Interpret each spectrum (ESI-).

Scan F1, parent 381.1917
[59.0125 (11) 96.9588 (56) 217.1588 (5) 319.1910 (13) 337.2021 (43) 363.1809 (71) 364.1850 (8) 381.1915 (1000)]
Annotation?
Ion C20H29O7-, likely [M-H]- of C20H30O7; structure open. CE 27.5.

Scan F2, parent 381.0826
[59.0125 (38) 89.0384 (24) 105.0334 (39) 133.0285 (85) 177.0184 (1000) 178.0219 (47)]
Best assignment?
Ranked ion formulas (unconfirmed): C19H14FN4O2S- 0.45. CE 27.5.

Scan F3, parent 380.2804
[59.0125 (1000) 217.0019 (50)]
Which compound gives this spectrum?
Tentative composition C22H38NO4-. CE 27.5.

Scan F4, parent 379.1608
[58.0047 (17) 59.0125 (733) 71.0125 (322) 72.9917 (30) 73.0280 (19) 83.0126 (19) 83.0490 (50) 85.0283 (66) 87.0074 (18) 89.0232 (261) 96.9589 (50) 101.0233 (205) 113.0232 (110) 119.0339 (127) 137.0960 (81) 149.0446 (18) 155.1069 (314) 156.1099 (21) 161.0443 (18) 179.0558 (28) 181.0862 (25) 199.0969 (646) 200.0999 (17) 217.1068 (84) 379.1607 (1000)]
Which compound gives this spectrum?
Tentative composition C16H27O10-. This spectrum alone may not be enough to confirm it. CE 27.5.

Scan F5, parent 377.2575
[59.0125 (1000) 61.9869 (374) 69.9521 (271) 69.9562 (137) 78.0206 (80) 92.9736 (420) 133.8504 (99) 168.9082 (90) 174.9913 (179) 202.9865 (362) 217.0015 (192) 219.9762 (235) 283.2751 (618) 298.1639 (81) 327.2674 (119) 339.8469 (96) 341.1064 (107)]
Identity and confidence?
Tentative composition C19H38ClN2O3-. CE 27.5.

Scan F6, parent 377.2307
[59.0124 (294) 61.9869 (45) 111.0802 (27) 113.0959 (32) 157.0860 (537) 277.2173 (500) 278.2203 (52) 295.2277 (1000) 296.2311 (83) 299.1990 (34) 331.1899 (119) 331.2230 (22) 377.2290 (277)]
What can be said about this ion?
Precursor loses C2H6O to 331.1899. CE 27.5.

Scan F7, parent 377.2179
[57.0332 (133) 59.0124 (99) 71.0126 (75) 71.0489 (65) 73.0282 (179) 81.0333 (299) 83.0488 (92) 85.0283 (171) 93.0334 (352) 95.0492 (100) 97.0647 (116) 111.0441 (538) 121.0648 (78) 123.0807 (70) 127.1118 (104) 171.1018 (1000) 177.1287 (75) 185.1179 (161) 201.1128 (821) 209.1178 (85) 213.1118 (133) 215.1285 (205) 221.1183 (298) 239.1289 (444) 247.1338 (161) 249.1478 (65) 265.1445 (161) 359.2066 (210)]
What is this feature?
Ion C18H33O8-, likely [M-H]- of C18H34O8; structure open. CE 27.5.

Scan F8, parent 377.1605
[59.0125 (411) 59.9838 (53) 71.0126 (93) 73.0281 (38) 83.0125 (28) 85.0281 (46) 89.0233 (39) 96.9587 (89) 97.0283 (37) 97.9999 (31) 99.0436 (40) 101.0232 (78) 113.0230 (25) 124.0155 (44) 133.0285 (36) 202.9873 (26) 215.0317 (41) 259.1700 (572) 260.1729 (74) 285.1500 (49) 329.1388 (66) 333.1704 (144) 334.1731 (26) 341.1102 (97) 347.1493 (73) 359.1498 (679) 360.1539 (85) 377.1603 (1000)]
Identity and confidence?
Ion C20H25O7-, likely [M-H]- of C20H26O7; structure open. CE 27.5.
Peak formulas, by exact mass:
m/z 259.1700 C17H23O2-
m/z 285.1500 C18H21O3-
m/z 359.1498 C20H23O6-
m/z 377.1603 C20H25O7- precursor

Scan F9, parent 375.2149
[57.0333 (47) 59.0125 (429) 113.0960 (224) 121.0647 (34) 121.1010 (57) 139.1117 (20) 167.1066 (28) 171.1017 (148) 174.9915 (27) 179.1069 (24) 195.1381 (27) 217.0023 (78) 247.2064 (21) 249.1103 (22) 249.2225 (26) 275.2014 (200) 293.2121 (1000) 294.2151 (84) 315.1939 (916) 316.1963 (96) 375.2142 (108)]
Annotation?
Precursor loses C2H4O2 to 315.1939. CE 27.5.

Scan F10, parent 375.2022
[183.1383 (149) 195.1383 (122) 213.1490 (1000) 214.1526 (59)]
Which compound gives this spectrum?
Precursor loses C6H10O5 to 213.1490, C6H12O6 to 195.1383. CE 27.5.

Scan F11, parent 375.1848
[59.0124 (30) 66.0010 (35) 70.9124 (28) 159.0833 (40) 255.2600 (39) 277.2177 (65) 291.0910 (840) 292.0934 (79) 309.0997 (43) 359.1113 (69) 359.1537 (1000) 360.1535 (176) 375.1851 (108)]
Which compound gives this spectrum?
Ranked ion formulas (unconfirmed): C18H31O6S- 0.17. CE 27.5.

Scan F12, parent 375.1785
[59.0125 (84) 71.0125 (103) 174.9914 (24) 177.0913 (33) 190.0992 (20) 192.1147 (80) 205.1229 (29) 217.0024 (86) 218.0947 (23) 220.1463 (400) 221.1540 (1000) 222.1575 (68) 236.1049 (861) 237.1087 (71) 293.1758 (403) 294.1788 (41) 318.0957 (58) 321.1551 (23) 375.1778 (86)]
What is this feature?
Unassigned. CE 27.5.

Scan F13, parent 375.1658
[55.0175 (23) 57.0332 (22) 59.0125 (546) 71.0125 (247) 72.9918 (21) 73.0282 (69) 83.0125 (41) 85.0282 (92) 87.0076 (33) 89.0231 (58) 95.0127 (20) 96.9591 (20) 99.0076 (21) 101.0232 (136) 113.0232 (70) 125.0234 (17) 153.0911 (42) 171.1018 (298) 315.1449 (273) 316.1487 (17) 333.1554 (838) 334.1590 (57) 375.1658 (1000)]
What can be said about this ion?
Precursor loses C2H2O to 333.1554, C2H4O2 to 315.1449. CE 27.5.

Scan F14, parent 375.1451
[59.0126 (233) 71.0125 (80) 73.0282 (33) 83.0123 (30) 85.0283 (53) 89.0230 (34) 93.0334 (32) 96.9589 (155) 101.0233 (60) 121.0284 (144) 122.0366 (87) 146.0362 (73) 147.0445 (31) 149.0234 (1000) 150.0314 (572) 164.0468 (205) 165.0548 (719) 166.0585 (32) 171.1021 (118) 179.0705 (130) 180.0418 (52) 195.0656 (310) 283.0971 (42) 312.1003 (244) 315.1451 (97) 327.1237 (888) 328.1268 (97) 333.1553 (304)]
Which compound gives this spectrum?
Low-mass fragments fit 150.0314 C6H4N3O2-, 122.0366 C5H4N3O-. CE 27.5.

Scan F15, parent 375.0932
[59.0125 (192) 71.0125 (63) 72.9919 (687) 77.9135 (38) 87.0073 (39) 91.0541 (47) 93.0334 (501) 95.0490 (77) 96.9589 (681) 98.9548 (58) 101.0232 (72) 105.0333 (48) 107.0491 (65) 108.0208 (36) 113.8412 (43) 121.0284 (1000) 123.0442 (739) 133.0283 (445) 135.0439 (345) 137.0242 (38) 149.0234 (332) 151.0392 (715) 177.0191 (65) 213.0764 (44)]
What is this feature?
Ion C15H19O11-, likely [M-H]- of C15H20O11; structure open. CE 27.5.

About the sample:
Source given for the study: Taraxacum mongolicum
Acquired on: Q Exactive
Data set: Reference metabolome of Taraxacum mongolicum, several tissues, redundant spectra removed
